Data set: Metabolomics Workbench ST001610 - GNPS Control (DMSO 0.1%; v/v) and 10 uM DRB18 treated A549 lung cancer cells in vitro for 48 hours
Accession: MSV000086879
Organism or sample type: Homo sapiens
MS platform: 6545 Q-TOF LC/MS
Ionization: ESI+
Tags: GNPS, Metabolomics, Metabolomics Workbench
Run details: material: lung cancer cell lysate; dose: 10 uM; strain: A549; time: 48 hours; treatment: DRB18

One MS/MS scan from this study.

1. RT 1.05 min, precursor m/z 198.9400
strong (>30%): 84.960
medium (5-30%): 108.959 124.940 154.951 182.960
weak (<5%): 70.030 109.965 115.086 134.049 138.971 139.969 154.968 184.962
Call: Likely inorganic or metal-containing ion.
